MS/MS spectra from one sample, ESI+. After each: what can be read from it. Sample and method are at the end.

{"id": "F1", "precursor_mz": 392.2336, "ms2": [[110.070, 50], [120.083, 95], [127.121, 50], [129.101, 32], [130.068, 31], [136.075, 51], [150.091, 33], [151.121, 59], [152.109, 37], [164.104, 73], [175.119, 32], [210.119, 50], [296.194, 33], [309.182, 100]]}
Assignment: Fragments with one fitting formula: 150.091 C9H12NO+. Elutes at 200 s.

{"id": "F2", "precursor_mz": 493.2791, "ms2": [[155.117, 38, "C8H15N2O+"], [186.082, 15], [187.144, 39, "C9H19N2O2+"], [188.149, 18], [190.125, 15], [201.119, 25], [229.200, 21], [251.070, 15, "C16H11O3+"], [265.084, 65], [266.086, 17], [331.082, 26], [332.083, 15], [464.252, 16, "C27H34N3O4+ (CH3N lost)"], [493.280, 100, "precursor"]]}
Assignment: [M+H]+ of C28H36N4O4; a weak lead is O=C1C2c3cc(ccc3OC2c2ccc(O)cc2)C2CC(O)=NCCCN1CCCCNCCCN2 or something close to it. This scan alone may not settle the call. Elutes at 205 s.
Ranked candidates for C28H36N4O4 [M+H]+: 0.31 O=C1C2c3cc(ccc3OC2c2ccc(O)cc2)C2CC(O)=NCCCN1CCCCNCCCN2; 0.11 O=C1CC2NCCCNCCCCN(CCCN1)C(=O)C=Cc1ccc(O)c(c1)Oc1ccc2cc1; 0.10 O=C1CC2NCCCNCCCCN(CCCN1)C(=O)C1c3c(cccc32)OC1c1ccc(O)cc1; 0.05 O=C1CC2NCCCCNCCCN(CCCN1)C(=O)C1c3cc2ccc3OC1c1ccc(O)cc1; 0.43 none of these

{"id": "F3", "precursor_mz": 374.2296, "ms2": [[120.081, 25, "C8H10N+"], [129.065, 18, "C5H9N2O2+"], [132.101, 19, "C6H14NO2+"], [152.105, 19], [157.134, 23, "C8H17N2O+"], [169.133, 17, "C9H17N2O+"], [170.117, 28, "C9H16NO2+"], [175.119, 16], [196.145, 39], [197.127, 100, "C10H17N2O2+ (C7H15NO4 lost)"], [214.154, 29, "C10H20N3O2+ (C7H12O4 lost)"], [215.138, 81, "C10H19N2O3+ (C7H13NO3 lost)"], [221.086, 19], [346.232, 16, "C16H32N3O5+ (CO lost)"]]}
Assignment: Ion formula probably C17H32N3O6+. This scan alone may not settle the call. Elutes at 206 s.
Ranked candidates for C17H31N3O6 [M+H]+: 0.06 Glu-Leu-Leu, CC(C)CC(NC(=O)C(CC(C)C)NC(=O)C(N)CCC(=O)O)C(=O)O; 0.04 Glu-Leu-Ile, CCC(C)C(NC(=O)C(CC(C)C)NC(=O)C(N)CCC(=O)O)C(=O)O; 0.04 CC(C)CC(NC(=O)C(CC(C)C)NC(=O)CCC(N)C(=O)O)C(=O)O; 0.04 Glu-Ile-Leu, CCC(C)C(NC(=O)C(N)CCC(=O)O)C(=O)NC(CC(C)C)C(=O)O; 0.82 none of these

{"id": "F4", "precursor_mz": 520.2747, "ms2": [[110.070, 19], [120.080, 28, "C8H10N+"], [136.075, 23, "C8H10NO+"], [143.117, 25, "C7H15N2O+"], [163.039, 21, "C9H7O3+"], [171.112, 35, "C8H15N2O2+"], [175.116, 23], [187.072, 19, "C7H11N2O4+"], [203.101, 100], [243.145, 17, "C10H19N4O3+"], [245.084, 19, "C17H11NO+•"], [279.133, 74, "C14H19N2O4+"], [280.133, 31, "C18H18NO2+"], [350.170, 19, "C17H24N3O5+ (C8H14N2O2 lost)"]]}
Assignment: Ion formula probably C25H38N5O7+. This scan alone may not settle the call. Elutes at 206 s.

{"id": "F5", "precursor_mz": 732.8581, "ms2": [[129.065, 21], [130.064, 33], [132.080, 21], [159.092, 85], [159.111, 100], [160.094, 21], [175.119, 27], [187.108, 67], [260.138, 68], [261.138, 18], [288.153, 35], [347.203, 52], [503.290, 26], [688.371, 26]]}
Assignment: Fragments with one fitting formula: 132.080 C9H10N+. Elutes at 207 s.

{"id": "F6", "precursor_mz": 359.2282, "ms2": [[121.066, 24], [132.100, 22], [138.091, 25, "C8H12NO+"], [141.102, 34, "C7H13N2O+"], [155.117, 100, "C8H15N2O+"], [156.100, 42], [159.087, 19, "C5H11N4O2+"], [176.114, 17], [181.098, 16], [183.114, 48], [200.137, 45], [201.123, 65, "C9H17N2O3+ (C7H14N2O2 lost)"], [213.120, 20, "C5H17N4O5+ (C11H14 lost)"], [215.137, 18, "C10H19N2O3+ (C6H12N2O2 lost)"]]}
Assignment: [M+H]+ of C16H30N4O5; a weak lead is Asn-Ile-Leu, CCC(C)C(NC(=O)C(N)CC(N)=O)C(=O)NC(CC(C)C)C(=O)O or something close to it. This scan alone may not settle the call. Elutes at 211 s.

{"id": "F7", "precursor_mz": 301.1541, "ms2": [[91.049, 9], [94.064, 13, "C6H8N+"], [110.073, 9], [120.081, 24, "C8H10N+ (C9H11NO3 lost)"], [122.060, 21, "C7H8NO+ (C10H13NO2 lost)"], [136.111, 8, "C9H14N+ (C8H7NO3 lost)"], [143.117, 48, "C7H15N2O+ (C10H6O2 lost)"], [144.081, 9, "C10H10N+ (C7H11NO3 lost)"], [159.093, 14], [161.135, 11], [180.102, 100, "C10H14NO2+ (C7H7NO lost)"], [181.101, 14, "C14H13+ (C3H8N2O3 lost)"], [186.116, 9], [209.166, 10]]}
Assignment: Ion C17H21N2O3+, likely [M+H]+ of C17H20N2O3; structure open. Elutes at 213 s.

{"id": "F8", "precursor_mz": 285.0206, "ms2": [[92.049, 18, "C6H6N+ (piece *c1ccc(N)cc1)"], [108.044, 100, "C6H6NO+ (C4H4ClN3OS lost)"], [109.046, 8], [130.017, 15, "C4H5ClN3+ (piece *Nc1ccc(Cl)nn1)"], [132.012, 6, "C4H6NO2S+ (C6H4ClN3 lost)"], [156.011, 87, "C6H6NO2S+ (piece *S(=O)(=O)c1ccc(N)cc1)"], [157.013, 8], [158.008, 4]]}
Assignment: Likely Sulfachloropyridazine, Nc1ccc(S(=O)(=O)Nc2ccc(Cl)nn2)cc1 (C10H9ClN4O2S, [M+H]+). Elutes at 213 s.
Ranked candidates for C10H9ClN4O2S [M+H]+: 0.90 Sulfachloropyridazine, Nc1ccc(S(=O)(=O)Nc2ccc(Cl)nn2)cc1; 0.04 Sulfaclozine, Nc1ccc(S(=O)(=O)Nc2cncc(Cl)n2)cc1; 0.06 none of these

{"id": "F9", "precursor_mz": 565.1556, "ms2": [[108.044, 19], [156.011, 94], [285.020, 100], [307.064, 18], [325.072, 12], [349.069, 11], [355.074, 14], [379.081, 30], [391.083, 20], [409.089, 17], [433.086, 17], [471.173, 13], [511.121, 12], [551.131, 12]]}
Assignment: Ion formula probably C26H29O14+. This scan alone may not settle the call. Some main peaks are unassigned, so the spectrum may be mixed. Elutes at 215 s.

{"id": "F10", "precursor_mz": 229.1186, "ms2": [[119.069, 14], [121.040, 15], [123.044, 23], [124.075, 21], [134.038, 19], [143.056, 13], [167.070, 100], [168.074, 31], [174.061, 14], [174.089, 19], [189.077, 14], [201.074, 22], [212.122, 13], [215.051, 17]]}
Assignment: Fragments with one fitting formula: 119.069 C5H11O3+. Elutes at 215 s.

{"id": "F11", "precursor_mz": 527.3183, "ms2": [[129.103, 16, "C6H13N2O+"], [136.075, 11, "C8H10NO+"], [141.100, 14], [155.118, 7, "C8H15N2O+"], [156.077, 8, "C6H10N3O2+"], [183.111, 17, "C9H15N2O2+"], [187.107, 53, "C8H15N2O3+"], [200.139, 100, "C9H18N3O2+"], [201.143, 8], [228.132, 40], [229.147, 12, "C15H19NO+•"], [241.113, 8, "C6H17N4O6+"], [246.120, 8, "C8H16N5O4+"], [341.218, 12, "C16H29N4O4+ (C8H14N2O3 lost)"]]}
Assignment: Ion formula probably C24H43N6O7+. Elutes at 216 s.

{"id": "F12", "precursor_mz": 743.4280, "ms2": [[147.077, 39, "C5H11N2O3+"], [169.098, 21], [197.124, 43], [215.139, 21, "C10H19N2O3+"], [231.096, 23], [248.125, 52, "C10H14N7O+"], [270.144, 29], [310.213, 19, "C16H28N3O3+"], [319.162, 18], [398.205, 22], [416.212, 100], [417.212, 41], [441.167, 18, "C12H25N8O10+"], [530.303, 19]]}
Assignment: Ion C33H59N8O11+, likely [M+H]+ of C33H58N8O11; structure open. This scan alone may not settle the call. Elutes at 220 s.

{"id": "F13", "precursor_mz": 323.1587, "ms2": [[124.075, 17, "C7H10NO+ (C9H13NO4 lost)"], [136.076, 46, "C8H10NO+ (C8H13NO4 lost)"], [164.070, 100, "C9H10NO2+ (C7H13NO3 lost)"], [165.074, 9], [182.080, 14, "C9H12NO3+ (C7H11NO2 lost)"]]}
Assignment: Ion formula probably C16H23N2O5+. Elutes at 226 s.

{"id": "F14", "precursor_mz": 301.1539, "ms2": [[117.059, 29], [120.079, 21], [121.086, 13, "C5H13O3+ (C12H8N2 lost)"], [122.059, 41, "C7H8NO+ (C10H13NO2 lost)"], [130.069, 10], [132.083, 8], [133.083, 11], [134.097, 10, "C9H12N+ (C8H9NO3 lost)"], [138.090, 15], [159.053, 11], [162.090, 11], [180.101, 100, "C10H14NO2+ (C7H7NO lost)"], [181.104, 10], [257.179, 8]]}
Assignment: Ion C17H21N2O3+, likely [M+H]+ of C17H20N2O3; structure open. Elutes at 228 s.

{"id": "F15", "precursor_mz": 313.1534, "ms2": [[103.054, 53, "C8H7+"], [116.068, 13], [120.080, 100, "C8H10N+ (C10H11NO3 lost)"], [121.088, 12, "C8H11N+•"], [123.046, 9], [129.101, 12], [143.064, 9], [165.073, 9], [181.073, 12, "C9H11NO3+•"], [196.110, 9], [199.091, 11], [231.997, 9], [234.080, 8], [237.999, 11]]}
Assignment: Ion C18H21N2O3+, likely [M+H]+ of C18H20N2O3; structure open. Elutes at 228 s.
Ranked candidates for C18H20N2O3 [M+H]+: 0.36 Phe-Phe, NC(Cc1ccccc1)C(=O)NC(Cc1ccccc1)C(=O)O; 0.64 none of these

{"id": "F16", "precursor_mz": 514.3232, "ms2": [[110.069, 6], [120.082, 8, "C8H10N+"], [136.075, 8, "C8H10NO+"], [156.078, 5], [187.107, 100, "C8H15N2O3+"], [187.137, 9], [188.110, 11], [197.128, 23, "C10H17N2O2+"], [201.120, 5], [211.143, 5, "C11H19N2O2+"], [215.140, 15, "C10H19N2O3+"], [229.155, 7, "C11H21N2O3+"], [300.192, 11], [310.213, 7, "C16H28N3O3+"]]}
Assignment: Ion C24H44N5O7+, likely [M+H]+ of C24H43N5O7; structure open. This scan alone may not settle the call. Elutes at 233 s.

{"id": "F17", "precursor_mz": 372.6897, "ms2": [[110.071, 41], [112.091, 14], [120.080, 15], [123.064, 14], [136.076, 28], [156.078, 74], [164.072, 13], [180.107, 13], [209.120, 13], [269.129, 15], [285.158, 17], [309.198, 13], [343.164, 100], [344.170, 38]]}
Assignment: Fragments with one fitting formula: 136.076 C8H10NO+, 120.080 C8H10N+. Possible markers: 136.076 (tyrosine immonium). Elutes at 233 s.

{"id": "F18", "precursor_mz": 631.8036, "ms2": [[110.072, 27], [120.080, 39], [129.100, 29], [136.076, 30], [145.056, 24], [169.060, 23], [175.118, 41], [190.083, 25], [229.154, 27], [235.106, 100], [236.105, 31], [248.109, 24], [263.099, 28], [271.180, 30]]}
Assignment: Fragments with one fitting formula: 136.076 C8H10NO+. Possible markers: 136.076 (tyrosine immonium). Elutes at 234 s.

{"id": "F19", "precursor_mz": 303.1694, "ms2": [[110.095, 5, "C7H12N+ (C10H11NO3 lost)"], [120.082, 16], [121.088, 13, "C8H11N+•"], [122.058, 5], [124.074, 30], [134.099, 9], [136.077, 5], [138.091, 18, "C8H12NO+ (C9H11NO2 lost)"], [162.088, 6], [164.068, 4], [179.092, 5], [180.101, 100, "C10H14NO2+ (C7H9NO lost)"], [181.103, 10]]}
Assignment: Ion C17H23N2O3+, likely [M+H]+ of C17H22N2O3; structure open. This scan alone may not settle the call. Elutes at 239 s.

{"id": "F20", "precursor_mz": 470.2599, "ms2": [[101.072, 38, "C4H9N2O+"], [129.101, 13, "C6H13N2O+"], [132.101, 25, "C6H14NO2+"], [155.117, 10, "C8H15N2O+"], [183.112, 100, "C9H15N2O2+"], [184.113, 10], [191.080, 12], [196.143, 15, "C10H18N3O+"], [197.128, 36, "C10H17N2O2+"], [211.106, 24, "C10H15N2O3+"], [228.131, 11, "C5H18N5O5+"], [242.149, 48, "C11H20N3O3+"], [243.133, 32, "C11H19N2O4+"], [339.169, 23, "C20H23N2O3+ (CH13N3O4 lost)"]]}
Assignment: Ion C21H36N5O7+, likely [M+H]+ of C21H35N5O7; structure open. Elutes at 241 s.
Ranked candidates for C21H35N5O7 [M+H]+: 0.08 CC(C)CC(NC(=O)C(CCC(N)=O)NC(=O)C(NC(=O)C1CCC(=O)N1)C(C)C)C(=O)O (in silico); 0.07 CCC(C)C(NC(=O)C(CCC(N)=O)NC(=O)C(NC(=O)C1CCC(=O)N1)C(C)C)C(=O)O (in silico); 0.85 none of these

{"id": "F21", "precursor_mz": 303.1696, "ms2": [[91.054, 8, "C7H7+"], [94.076, 12], [120.081, 20, "C8H10N+ (C9H13NO3 lost)"], [121.090, 9], [123.045, 9, "C7H7O2+ (C10H16N2O lost)"], [124.074, 48, "C7H10NO+ (C10H13NO2 lost)"], [133.099, 8], [138.090, 9, "C8H12NO+ (C9H11NO2 lost)"], [180.101, 100, "C10H14NO2+ (C7H9NO lost)"], [181.107, 10], [211.120, 10, "C11H17NO3+•"], [241.124, 9], [254.113, 8], [263.008, 9]]}
Assignment: Ion C17H23N2O3+, likely [M+H]+ of C17H22N2O3; structure open. Elutes at 242 s.

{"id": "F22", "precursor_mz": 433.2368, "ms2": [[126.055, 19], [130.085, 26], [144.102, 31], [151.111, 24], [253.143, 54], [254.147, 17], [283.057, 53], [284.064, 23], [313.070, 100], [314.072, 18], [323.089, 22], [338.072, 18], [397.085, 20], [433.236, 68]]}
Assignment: Ion formula probably C20H37N2O6S+. This scan alone may not settle the call. Some main peaks are unassigned, so the spectrum may be mixed. Elutes at 242 s.

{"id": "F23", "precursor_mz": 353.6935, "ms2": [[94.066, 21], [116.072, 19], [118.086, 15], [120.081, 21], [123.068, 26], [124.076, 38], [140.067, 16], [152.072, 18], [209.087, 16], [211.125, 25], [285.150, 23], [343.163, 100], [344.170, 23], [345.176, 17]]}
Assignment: Fragments with one fitting formula: 120.081 C8H10N+, 118.086 C5H12NO2+, 94.066 C6H8N+. Possible markers: 120.081 (phenylalanine immonium). Elutes at 251 s.

{"id": "F24", "precursor_mz": 638.3850, "ms2": [[120.080, 6, "C8H10N+"], [141.102, 6, "C7H13N2O+"], [180.102, 5, "C10H14NO2+"], [181.133, 6, "C10H17N2O+"], [183.149, 22, "C10H19N2O+"], [184.153, 6], [186.123, 31, "C8H16N3O2+"], [187.126, 6], [211.142, 13], [214.118, 16, "C9H16N3O3+"], [215.138, 100, "C10H19N2O3+"], [216.141, 13], [311.168, 20], [425.275, 18, "C21H37N4O5+"]]}
Assignment: Ion C30H52N7O8+, likely [M+H]+ of C30H51N7O8; structure open. Elutes at 257 s.

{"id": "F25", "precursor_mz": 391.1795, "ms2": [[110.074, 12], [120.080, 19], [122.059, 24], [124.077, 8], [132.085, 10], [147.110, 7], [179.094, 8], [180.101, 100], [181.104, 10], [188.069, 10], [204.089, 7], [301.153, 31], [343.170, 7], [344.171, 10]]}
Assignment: Fragments with one fitting formula: 124.077 C7H10NO+. Elutes at 257 s.

{"id": "F26", "precursor_mz": 994.5455, "ms2": [[167.116, 5], [173.092, 5, "C7H13N2O3+"], [195.111, 5], [421.275, 6], [671.324, 13], [672.316, 10], [768.375, 100], [768.512, 4], [769.378, 32], [770.378, 8], [994.543, 17, "precursor"]]}
Assignment: Ion formula probably C46H76N9O15+. Elutes at 259 s.

{"id": "F27", "precursor_mz": 301.1550, "ms2": [[120.081, 32, "C8H10N+ (C9H11NO3 lost)"], [122.062, 16], [123.067, 9], [124.075, 16, "C7H10NO+ (C10H11NO2 lost)"], [130.062, 9], [134.094, 17], [136.076, 9, "C8H10NO+ (C9H11NO2 lost)"], [136.113, 10], [138.090, 14, "C8H12NO+ (C9H9NO2 lost)"], [180.102, 100, "C10H14NO2+ (C7H7NO lost)"], [181.102, 19], [182.117, 11, "C10H16NO2+ (C7H5NO lost)"], [224.097, 11], [255.105, 9]]}
Assignment: Ion formula probably C17H21N2O3+. This scan alone may not settle the call. Elutes at 262 s.

{"id": "F28", "precursor_mz": 422.1745, "ms2": [[122.059, 14, "C7H8NO+"], [179.095, 5], [180.102, 100, "C10H14NO2+"], [181.105, 12], [301.154, 35, "C17H21N2O3+ (C3H7NO2S lost)"], [302.156, 7]]}
Assignment: Ion formula probably C20H28N3O5S+. Elutes at 262 s.

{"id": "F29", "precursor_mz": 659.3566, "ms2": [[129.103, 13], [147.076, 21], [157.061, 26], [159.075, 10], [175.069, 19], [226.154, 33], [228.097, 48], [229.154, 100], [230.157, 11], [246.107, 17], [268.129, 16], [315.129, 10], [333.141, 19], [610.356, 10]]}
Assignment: Fragments with one fitting formula: 147.076 C5H11N2O3+, 129.103 C6H13N2O+. Elutes at 266 s.

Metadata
Organisms in the study include: Homo sapiens, Rattus norvegicus
Acquired on: maXis
Preparation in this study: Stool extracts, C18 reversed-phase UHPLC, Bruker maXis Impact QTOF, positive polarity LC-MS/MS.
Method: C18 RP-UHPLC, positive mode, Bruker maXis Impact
Material: stool
Data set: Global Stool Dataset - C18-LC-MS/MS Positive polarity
